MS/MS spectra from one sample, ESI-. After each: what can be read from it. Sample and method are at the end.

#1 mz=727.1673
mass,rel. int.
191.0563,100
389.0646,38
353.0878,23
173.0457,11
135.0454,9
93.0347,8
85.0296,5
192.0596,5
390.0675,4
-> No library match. Ranked ion formulas (unconfirmed): C26H35N2O22-, score 0.33. Fragments with one fitting formula: 93.0347 C6H5O-, 85.0296 C4H5O2-. Collision energy 27.5.

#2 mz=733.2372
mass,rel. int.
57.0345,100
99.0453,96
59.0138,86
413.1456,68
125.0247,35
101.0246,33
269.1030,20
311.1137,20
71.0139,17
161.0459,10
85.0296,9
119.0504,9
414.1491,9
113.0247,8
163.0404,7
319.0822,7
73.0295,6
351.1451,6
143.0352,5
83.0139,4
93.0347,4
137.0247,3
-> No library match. Ranked ion formulas (unconfirmed): C28H45O22-, score 0.29. Fragments with one fitting formula: 161.0459 C6H9O5-, 125.0247 C6H5O3-, 113.0247 C5H5O3-, 101.0246 C4H5O3-, 99.0453 C5H7O2-, 85.0296 C4H5O2-, 73.0295 C3H5O2-, 71.0139 C3H3O2-, 59.0138 C2H3O2-, 57.0345 C3H5O-. Collision energy 27.5.

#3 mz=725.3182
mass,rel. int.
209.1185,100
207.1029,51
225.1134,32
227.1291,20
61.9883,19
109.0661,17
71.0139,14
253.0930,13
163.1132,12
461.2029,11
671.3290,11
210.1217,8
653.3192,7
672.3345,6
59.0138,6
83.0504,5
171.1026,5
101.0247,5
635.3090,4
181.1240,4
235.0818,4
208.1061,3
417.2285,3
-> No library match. Ranked ion formulas (unconfirmed): C40H45N4O9-, score 0.37. Fragments with one fitting formula: 163.1132 C11H15O-, 109.0661 C7H9O-, 83.0504 C5H7O-, 71.0139 C3H3O2-, 59.0138 C2H3O2-. Collision energy 27.5.

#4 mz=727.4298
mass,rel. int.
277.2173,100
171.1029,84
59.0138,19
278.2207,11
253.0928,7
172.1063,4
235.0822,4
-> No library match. No formula scored well. Fragments with one fitting formula: 171.1029 C9H15O3-, 59.0138 C2H3O2-. Collision energy 27.5.

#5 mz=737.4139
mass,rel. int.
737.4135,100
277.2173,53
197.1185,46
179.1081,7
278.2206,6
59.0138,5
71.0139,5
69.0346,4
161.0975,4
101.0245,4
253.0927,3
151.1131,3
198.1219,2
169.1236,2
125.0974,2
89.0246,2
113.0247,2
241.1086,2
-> Likely formula C39H62O13 ([M-H]-, ion C39H61O13-). Collision energy 27.5.
Fragment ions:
  59.0138 C2H3O2-
  69.0346 C4H5O-
  71.0139 C3H3O2-
  101.0245 C4H5O3-
  125.0974 C8H13O-
  151.1131 C10H15O-
  161.0975 C11H13O-
  169.1236 C10H17O2-
  179.1081 C11H15O2-
  197.1185 C11H17O3-
  253.0927 C9H17O8-
  277.2173 C18H29O2-
  737.4135 C39H61O13- (precursor)

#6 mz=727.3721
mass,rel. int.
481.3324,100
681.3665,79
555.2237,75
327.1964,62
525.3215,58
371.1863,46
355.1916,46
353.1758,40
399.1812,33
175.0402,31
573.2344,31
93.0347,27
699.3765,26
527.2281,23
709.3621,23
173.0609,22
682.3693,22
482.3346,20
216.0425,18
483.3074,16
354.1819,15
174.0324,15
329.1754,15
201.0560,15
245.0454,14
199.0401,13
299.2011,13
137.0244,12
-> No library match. No formula scored well. Losses from the precursor: H2O to 709.3621, CH2O2 to 681.3665. Fragments with one fitting formula: 93.0347 C6H5O-. Collision energy 27.5.

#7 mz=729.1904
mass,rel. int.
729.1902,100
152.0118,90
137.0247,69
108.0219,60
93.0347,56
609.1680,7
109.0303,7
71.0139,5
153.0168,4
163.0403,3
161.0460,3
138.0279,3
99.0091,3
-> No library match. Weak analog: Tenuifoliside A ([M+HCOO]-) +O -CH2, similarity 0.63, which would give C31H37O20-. No formula scored well. Fragments with one fitting formula: 109.0303 C6H5O2-, 93.0347 C6H5O-, 71.0139 C3H3O2-. Collision energy 27.5.

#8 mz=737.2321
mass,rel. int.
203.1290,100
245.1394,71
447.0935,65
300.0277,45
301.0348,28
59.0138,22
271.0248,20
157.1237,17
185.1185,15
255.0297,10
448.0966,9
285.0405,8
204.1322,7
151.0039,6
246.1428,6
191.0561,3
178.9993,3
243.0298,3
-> Likely formula C34H42O18 ([M-H]-, ion C34H41O18-). Collision energy 27.5.
Fragment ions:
  59.0138 C2H3O2-
  157.1237 C9H17O2-
  185.1185 C10H17O3-
  203.1290 C10H19O4-
  245.1394 C12H21O5-
  285.0405 C15H9O6-
  300.0277 C15H8O7-•
  301.0348 C15H9O7-
  447.0935 C21H19O11-

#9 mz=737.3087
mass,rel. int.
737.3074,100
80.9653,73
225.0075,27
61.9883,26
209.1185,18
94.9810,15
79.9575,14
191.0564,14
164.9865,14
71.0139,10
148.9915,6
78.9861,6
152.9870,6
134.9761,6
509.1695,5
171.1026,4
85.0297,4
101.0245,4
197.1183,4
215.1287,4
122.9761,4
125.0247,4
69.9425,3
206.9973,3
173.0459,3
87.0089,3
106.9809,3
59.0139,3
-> Best ion formula, uncertain: C33H53O16S-. Collision energy 27.5.
Fragment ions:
  71.0139 C3H3O2-
  78.9861 CH3O2S-
  80.9653 HO3S-
  85.0297 C4H5O2-
  87.0089 C3H3O3-
  94.9810 CH3O3S-
  101.0245 C4H5O3-
  122.9761 C2H3O4S-
  125.0247 C6H5O3-
  134.9761 C3H3O4S-
  148.9915 C4H5O4S-
  152.9870 C3H5O5S-
  164.9865 C4H5O5S-
  171.1026 C9H15O3-
  173.0459 C7H9O5-
  191.0564 C7H11O6-
  197.1183 C11H17O3-
  206.9973 C6H7O6S-
  209.1185 C12H17O3-
  215.1287 C11H19O4-
  225.0075 C6H9O7S-
  509.1695 C21H33O12S-
  737.3074 C33H53O16S- (precursor)

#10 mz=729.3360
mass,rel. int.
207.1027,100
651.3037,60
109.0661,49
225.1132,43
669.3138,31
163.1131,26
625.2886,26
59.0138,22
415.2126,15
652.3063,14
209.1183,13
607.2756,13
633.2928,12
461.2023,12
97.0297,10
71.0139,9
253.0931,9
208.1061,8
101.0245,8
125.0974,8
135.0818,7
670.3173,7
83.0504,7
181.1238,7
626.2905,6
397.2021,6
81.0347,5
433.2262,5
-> Best ion formula, uncertain: C35H53O16-. Collision energy 27.5.
Fragment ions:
  59.0138 C2H3O2-
  71.0139 C3H3O2-
  81.0347 C5H5O-
  83.0504 C5H7O-
  97.0297 C5H5O2-
  101.0245 C4H5O3-
  109.0661 C7H9O-
  125.0974 C8H13O-
  135.0818 C9H11O-
  163.1131 C11H15O-
  181.1238 C11H17O2-
  207.1027 C12H15O3-
  209.1183 C12H17O3-
  225.1132 C12H17O4-
  253.0931 C9H17O8-
  397.2021 C24H29O5-
  415.2126 C24H31O6-
  461.2023 C21H33O11-
  607.2756 C31H43O12-
  625.2886 C31H45O13-
  633.2928 C33H45O12- (loss of C2H8O4)
  651.3037 C33H47O13- (loss of C2H6O3)
  669.3138 C33H49O14- (loss of C2H4O2)

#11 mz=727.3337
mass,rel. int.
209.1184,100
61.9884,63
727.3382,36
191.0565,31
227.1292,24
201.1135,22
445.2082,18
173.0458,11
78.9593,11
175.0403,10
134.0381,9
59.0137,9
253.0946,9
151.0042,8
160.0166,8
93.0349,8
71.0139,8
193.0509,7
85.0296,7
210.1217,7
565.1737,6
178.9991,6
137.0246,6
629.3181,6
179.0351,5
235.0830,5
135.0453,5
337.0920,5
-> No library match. Ranked ion formulas (unconfirmed): C40H47N4O9-, score 0.09. Fragments with one fitting formula: 173.0458 C7H9O5-, 93.0349 C6H5O-, 85.0296 C4H5O2-, 71.0139 C3H3O2-, 59.0137 C2H3O2-. Collision energy 27.5.

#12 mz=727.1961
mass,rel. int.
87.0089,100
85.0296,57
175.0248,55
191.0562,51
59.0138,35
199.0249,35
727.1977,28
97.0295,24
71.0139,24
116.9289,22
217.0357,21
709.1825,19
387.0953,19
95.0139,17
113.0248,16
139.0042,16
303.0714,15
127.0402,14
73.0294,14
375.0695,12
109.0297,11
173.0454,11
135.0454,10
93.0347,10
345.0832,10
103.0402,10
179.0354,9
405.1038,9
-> Likely formula C28H40O22 ([M-H]-, ion C28H39O22-). Collision energy 27.5.
Fragment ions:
  59.0138 C2H3O2-
  71.0139 C3H3O2-
  73.0294 C3H5O2-
  85.0296 C4H5O2-
  87.0089 C3H3O3-
  93.0347 C6H5O-
  95.0139 C5H3O2-
  97.0295 C5H5O2-
  103.0402 C4H7O3-
  109.0297 C6H5O2-
  113.0248 C5H5O3-
  127.0402 C6H7O3-
  135.0454 C8H7O2-
  173.0454 C7H9O5-
  175.0248 C6H7O6-
  179.0354 C9H7O4-
  191.0562 C7H11O6-
  199.0249 C8H7O6-
  217.0357 C8H9O7-
  303.0714 C12H15O9-
  345.0832 C14H17O10-
  387.0953 C16H19O11-
  405.1038 C16H21O12-
  709.1825 C28H37O21- (loss of H2O)
  727.1977 C28H39O22- (precursor)

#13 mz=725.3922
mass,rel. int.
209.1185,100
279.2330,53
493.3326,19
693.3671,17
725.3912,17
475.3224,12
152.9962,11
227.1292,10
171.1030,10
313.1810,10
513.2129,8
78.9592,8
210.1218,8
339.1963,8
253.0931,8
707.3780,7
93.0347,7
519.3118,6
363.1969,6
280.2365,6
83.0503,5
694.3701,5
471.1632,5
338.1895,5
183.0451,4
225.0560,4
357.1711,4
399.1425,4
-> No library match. No formula scored well. Losses from the precursor: CH4O to 693.3671. Fragments with one fitting formula: 171.1030 C9H15O3-, 93.0347 C6H5O-, 83.0503 C5H7O-. Collision energy 27.5.

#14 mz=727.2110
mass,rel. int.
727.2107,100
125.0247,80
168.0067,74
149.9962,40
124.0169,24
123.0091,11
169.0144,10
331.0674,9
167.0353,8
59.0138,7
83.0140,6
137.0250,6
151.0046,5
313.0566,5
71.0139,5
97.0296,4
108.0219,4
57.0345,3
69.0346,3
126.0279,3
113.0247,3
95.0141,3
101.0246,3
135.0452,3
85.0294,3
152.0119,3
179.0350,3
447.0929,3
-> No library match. No formula scored well. Fragments with one fitting formula: 125.0247 C6H5O3-, 97.0296 C5H5O2-, 83.0140 C4H3O2-, 71.0139 C3H3O2-, 59.0138 C2H3O2-. Collision energy 27.5.

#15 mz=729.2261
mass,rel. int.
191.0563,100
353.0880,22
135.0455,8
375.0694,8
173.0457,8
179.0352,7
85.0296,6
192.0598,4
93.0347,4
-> Best ion formula, uncertain: C32H41O19-. Collision energy 27.5.
Fragment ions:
  85.0296 C4H5O2-
  93.0347 C6H5O-
  135.0455 C8H7O2-
  173.0457 C7H9O5-
  179.0352 C9H7O4-
  191.0563 C7H11O6-
  353.0880 C16H17O9-

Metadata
Species named by the depositors: Houttuynia cordata
MS platform: Q Exactive
Dataset: Reference metabolome of Houttuynia cordata, several tissues, redundant spectra removed
